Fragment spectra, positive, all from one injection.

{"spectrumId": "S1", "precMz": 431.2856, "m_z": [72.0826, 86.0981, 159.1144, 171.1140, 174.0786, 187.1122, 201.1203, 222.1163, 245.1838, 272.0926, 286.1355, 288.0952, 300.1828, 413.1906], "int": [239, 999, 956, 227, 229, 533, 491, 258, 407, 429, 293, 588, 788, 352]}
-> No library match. No confident formula. tR 717 s.

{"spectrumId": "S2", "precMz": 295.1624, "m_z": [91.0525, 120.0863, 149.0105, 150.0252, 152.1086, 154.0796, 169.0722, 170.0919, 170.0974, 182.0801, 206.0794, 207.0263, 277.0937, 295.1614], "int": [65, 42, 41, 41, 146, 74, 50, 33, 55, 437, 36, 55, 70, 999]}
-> Ion formula probably C13H24N2NaO4+. tR 718 s.

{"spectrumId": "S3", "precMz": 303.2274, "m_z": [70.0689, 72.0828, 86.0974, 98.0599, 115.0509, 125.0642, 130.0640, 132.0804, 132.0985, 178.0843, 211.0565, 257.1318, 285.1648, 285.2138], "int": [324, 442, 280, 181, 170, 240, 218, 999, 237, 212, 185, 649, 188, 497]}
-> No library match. No confident formula. By mass alone: 86.0974 C5H12N+. tR 718 s.

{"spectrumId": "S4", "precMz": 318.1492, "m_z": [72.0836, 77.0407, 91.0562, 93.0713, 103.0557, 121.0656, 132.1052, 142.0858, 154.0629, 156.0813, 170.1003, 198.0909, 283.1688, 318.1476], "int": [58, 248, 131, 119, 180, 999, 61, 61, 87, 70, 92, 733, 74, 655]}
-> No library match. Formula candidates: C18H21FNO3+ (72% of fragment height). By mass alone: 156.0813 C11H10N+, 121.0656 C8H9O+. tR 718 s.

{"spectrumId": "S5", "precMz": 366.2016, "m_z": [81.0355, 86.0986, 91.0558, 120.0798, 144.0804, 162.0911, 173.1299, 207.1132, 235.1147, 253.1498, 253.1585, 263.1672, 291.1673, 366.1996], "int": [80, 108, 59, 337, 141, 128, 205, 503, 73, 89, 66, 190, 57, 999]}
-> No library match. No confident formula. tR 718 s.

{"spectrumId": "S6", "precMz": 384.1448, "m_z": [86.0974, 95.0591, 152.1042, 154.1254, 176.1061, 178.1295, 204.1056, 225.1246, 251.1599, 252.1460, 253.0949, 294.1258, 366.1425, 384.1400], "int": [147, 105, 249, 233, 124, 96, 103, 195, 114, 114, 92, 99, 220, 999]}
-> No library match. No confident formula. By mass alone: 86.0974 C5H12N+. tR 719 s.

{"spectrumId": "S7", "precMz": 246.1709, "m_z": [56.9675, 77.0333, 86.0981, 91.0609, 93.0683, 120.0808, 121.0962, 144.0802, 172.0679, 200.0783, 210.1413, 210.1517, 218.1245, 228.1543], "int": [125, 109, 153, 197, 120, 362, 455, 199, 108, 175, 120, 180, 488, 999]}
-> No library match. No confident formula. Mass differences fit 2 H2O to 210.1517. tR 719 s.

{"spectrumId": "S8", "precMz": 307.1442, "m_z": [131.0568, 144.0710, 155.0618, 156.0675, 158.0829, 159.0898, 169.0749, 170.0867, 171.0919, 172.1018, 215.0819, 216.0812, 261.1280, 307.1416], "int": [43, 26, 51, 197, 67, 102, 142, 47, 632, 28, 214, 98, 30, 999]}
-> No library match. No confident formula. Mass differences fit C3H9NO2 to 216.0812. By mass alone: 171.0919 C11H11N2+. tR 719 s.

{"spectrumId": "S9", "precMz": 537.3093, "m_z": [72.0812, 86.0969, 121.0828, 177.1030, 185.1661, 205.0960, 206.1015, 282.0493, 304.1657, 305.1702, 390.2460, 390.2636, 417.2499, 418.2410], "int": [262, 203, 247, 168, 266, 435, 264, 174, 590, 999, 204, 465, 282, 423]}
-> Likely formula C26H41N5O7 ([M+H]+, ion C26H42N5O7+). The selected precursor is its M+1 isotope peak. tR 720 s.

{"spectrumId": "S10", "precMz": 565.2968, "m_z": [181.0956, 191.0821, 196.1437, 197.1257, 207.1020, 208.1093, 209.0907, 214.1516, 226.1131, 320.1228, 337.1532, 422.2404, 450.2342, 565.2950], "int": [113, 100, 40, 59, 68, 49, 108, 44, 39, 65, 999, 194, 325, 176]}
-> Likely formula C26H40N6O8 ([M+H]+, ion C26H41N6O8+). tR 720 s.
Ranked candidates for C26H40N6O8 [M+H]+: CCC(C)C(NC(=O)C(CCC(N)=O)NC(=O)C1CCCN1C(=O)C1CCC(=O)N1)C(=O)N1CCCC1C(=O)O (in silico), p=13%; CC(C)CC(NC(=O)C(CCC(N)=O)NC(=O)C1CCCN1C(=O)C1CCC(=O)N1)C(=O)N1CCCC1C(=O)O (in silico), p=4%; not listed, p=83%

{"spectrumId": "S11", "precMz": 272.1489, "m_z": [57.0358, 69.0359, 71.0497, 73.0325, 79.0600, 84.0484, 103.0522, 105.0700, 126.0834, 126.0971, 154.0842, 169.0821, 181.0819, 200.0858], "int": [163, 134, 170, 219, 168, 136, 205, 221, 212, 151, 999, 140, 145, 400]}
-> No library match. No confident formula. By mass alone: 105.0700 C8H9+. tR 720 s.

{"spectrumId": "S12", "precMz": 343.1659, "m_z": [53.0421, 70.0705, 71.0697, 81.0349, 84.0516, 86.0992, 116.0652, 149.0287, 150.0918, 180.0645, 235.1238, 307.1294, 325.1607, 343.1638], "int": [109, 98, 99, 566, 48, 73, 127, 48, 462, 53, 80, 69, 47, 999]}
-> Ion formula probably C19H23N2O4+. tR 720 s.

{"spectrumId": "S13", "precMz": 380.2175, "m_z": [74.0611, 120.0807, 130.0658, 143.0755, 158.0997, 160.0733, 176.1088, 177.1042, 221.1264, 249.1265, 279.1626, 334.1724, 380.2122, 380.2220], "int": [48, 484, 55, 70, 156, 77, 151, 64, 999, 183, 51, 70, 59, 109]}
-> Tentatively Thr-Phe-Leu, CC(C)CC(NC(=O)C(Cc1ccccc1)NC(=O)C(N)C(C)O)C(=O)O or a related isomer (C19H29N3O5, [M+H]+). Class: Polypeptides. tR 721 s.
Ranked candidates for C19H29N3O5 [M+H]+: Thr-Phe-Leu, CC(C)CC(NC(=O)C(Cc1ccccc1)NC(=O)C(N)C(C)O)C(=O)O, p=22%; Thr-Phe-Ile, CCC(C)C(NC(=O)C(Cc1ccccc1)NC(=O)C(N)C(C)O)C(=O)O, p=9%; not listed, p=69%

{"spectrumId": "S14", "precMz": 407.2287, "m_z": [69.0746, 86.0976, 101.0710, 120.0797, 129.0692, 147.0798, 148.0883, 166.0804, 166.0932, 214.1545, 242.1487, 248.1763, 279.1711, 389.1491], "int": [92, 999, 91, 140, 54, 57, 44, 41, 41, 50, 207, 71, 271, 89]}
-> Likely formula C20H30N4O5 ([M+H]+, ion C20H31N4O5+). tR 721 s.
Ranked candidates for C20H30N4O5 [M+H]+: Gln-Ile-Phe, CCC(C)C(NC(=O)C(N)CCC(N)=O)C(=O)NC(Cc1ccccc1)C(=O)O, p=13%; Leu-Gln-Phe, CC(C)CC(N)C(=O)NC(CCC(N)=O)C(=O)NC(Cc1ccccc1)C(=O)O, p=9%; Gln-Leu-Phe, CC(C)CC(NC(=O)C(N)CCC(N)=O)C(=O)NC(Cc1ccccc1)C(=O)O, p=8%; not listed, p=70%

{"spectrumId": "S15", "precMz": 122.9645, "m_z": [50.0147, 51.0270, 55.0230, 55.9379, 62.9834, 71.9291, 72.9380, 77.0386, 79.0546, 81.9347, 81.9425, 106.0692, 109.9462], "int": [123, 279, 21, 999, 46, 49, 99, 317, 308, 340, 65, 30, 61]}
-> Reads as inorganic or metal-containing ion. tR 721 s.

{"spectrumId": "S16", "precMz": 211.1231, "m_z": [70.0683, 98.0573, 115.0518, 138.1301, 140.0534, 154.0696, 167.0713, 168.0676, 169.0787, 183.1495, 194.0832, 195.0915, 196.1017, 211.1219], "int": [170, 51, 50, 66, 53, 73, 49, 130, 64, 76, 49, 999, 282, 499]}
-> Ion formula probably C14H15N2+. This spectrum alone may not be enough to confirm it. tR 722 s.
Ranked candidates for C14H14N2 [M+H]+: 1-propyl-9H-pyrido[3,4-b]indole, CCCc1nccc2c1[nH]c1ccccc12, p=28%; 3-Amino-9-ethylcarbazole, CCn1c2ccccc2c2cc(N)ccc21, p=16%; not listed, p=56%

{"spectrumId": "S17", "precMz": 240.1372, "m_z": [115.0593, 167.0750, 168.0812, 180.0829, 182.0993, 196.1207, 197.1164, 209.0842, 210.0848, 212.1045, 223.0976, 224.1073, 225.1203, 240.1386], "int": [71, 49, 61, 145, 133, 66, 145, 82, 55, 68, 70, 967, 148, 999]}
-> Likely formula C16H17NO ([M+H]+, ion C16H18NO+). tR 722 s.

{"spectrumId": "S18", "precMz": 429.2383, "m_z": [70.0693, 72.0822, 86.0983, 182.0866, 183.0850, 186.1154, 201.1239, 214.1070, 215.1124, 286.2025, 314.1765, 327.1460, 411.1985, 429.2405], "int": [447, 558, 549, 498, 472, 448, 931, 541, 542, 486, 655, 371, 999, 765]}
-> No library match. No confident formula. tR 722 s.

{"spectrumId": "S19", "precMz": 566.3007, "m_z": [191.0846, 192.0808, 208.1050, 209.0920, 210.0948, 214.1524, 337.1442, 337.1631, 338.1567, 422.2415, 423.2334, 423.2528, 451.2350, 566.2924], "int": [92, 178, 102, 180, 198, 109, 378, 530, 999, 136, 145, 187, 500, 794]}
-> Likely formula C26H40N6O8 ([M+H]+, ion C26H41N6O8+). The selected precursor is its M+1 isotope peak. tR 722 s.

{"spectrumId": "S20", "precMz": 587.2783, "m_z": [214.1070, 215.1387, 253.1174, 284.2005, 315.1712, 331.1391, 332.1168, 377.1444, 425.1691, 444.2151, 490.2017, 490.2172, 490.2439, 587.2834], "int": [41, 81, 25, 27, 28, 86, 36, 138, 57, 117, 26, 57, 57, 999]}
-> Likely formula C26H40N6O8 ([M+Na]+, ion C26H40N6NaO8+). This ion alone may not settle the call. tR 722 s.

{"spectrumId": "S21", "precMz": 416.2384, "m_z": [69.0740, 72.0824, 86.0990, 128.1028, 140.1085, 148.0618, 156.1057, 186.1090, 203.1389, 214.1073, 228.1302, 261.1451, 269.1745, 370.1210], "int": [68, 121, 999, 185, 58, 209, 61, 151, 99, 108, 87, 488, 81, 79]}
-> Likely formula C19H33N3O7 ([M+H]+, ion C19H34N3O7+). tR 723 s.

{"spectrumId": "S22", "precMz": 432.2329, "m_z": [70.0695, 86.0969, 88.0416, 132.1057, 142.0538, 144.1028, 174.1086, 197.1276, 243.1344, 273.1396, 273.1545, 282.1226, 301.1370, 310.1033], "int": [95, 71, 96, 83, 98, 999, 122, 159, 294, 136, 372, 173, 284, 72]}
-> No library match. No confident formula. By mass alone: 144.1028 C7H14NO2+, 86.0969 C5H12N+. tR 723 s.

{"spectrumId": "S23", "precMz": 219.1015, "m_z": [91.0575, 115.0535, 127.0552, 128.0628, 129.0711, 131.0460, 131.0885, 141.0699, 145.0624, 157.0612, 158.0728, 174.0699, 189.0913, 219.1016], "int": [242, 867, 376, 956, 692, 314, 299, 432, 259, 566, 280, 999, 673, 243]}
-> The ion is C13H15O3+. tR 724 s.

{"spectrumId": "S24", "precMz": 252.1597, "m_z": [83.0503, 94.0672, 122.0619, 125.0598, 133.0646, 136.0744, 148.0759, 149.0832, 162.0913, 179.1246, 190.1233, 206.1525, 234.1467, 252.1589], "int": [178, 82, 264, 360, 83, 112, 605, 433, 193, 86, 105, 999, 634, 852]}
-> Likely formula C14H21NO3 ([M+H]+, ion C14H22NO3+). tR 724 s.

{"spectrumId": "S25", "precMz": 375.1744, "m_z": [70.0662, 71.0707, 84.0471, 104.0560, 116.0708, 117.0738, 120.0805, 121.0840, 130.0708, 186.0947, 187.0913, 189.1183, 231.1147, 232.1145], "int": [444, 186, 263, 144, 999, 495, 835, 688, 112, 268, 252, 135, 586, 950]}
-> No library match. No confident formula. By mass alone: 120.0805 C8H10N+, 116.0708 C5H10NO2+, 70.0662 C4H8N+. tR 724 s.

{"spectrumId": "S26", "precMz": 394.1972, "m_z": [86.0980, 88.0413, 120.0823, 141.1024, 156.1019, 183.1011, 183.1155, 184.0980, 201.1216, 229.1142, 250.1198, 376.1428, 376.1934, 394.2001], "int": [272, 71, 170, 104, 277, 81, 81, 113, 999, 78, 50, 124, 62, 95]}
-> Ion formula probably C19H28N3O6+. This spectrum alone may not be enough to confirm it. tR 724 s.

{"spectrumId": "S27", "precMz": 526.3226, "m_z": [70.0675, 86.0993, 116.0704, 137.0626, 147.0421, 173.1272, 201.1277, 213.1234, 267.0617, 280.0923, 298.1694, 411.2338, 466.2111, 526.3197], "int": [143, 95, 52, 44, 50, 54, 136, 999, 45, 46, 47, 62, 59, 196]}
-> Likely formula C25H43N5O7 ([M+H]+, ion C25H44N5O7+). Class: Polypeptides. tR 724 s.
Ranked candidates for C25H43N5O7 [M+H]+: CCC(C)C(NC(=O)C(CO)NC(=O)C(N)CC(C)C)C(=O)N1CCCC1C(=O)N1CCCC1C(=O)O, p=9%; CC(C)CC(NC(=O)C(NC(=O)C(N)C(C)C)C(C)O)C(=O)N1CCCC1C(=O)N1CCCC1C(=O)O (in silico), p=8%; not listed, p=83%

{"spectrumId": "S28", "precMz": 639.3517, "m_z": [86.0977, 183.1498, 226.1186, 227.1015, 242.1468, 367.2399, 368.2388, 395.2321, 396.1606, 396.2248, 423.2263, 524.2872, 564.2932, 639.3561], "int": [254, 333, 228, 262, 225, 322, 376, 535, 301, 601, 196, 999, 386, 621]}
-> Likely formula C29H47N7O9 ([M+H]+, ion C29H48N7O9+). The selected precursor is its M+1 isotope peak. tR 724 s.

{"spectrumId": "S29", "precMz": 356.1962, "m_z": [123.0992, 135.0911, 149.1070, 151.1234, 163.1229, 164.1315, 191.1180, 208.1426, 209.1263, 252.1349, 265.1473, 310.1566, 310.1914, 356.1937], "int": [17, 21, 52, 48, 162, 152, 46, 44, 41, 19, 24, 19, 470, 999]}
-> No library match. No confident formula. Mass differences fit CH2O2 to 310.1914. By mass alone: 163.1229 C10H15N2+, 151.1234 C9H15N2+. tR 725 s.

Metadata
Source given for the study: vinegar
MS platform: Agilent 5977B,  TripleTOF5600
Material: commercial vinegar
Project: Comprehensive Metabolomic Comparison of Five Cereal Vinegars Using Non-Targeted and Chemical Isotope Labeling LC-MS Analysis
Keywords: GC-MS, LC-MS
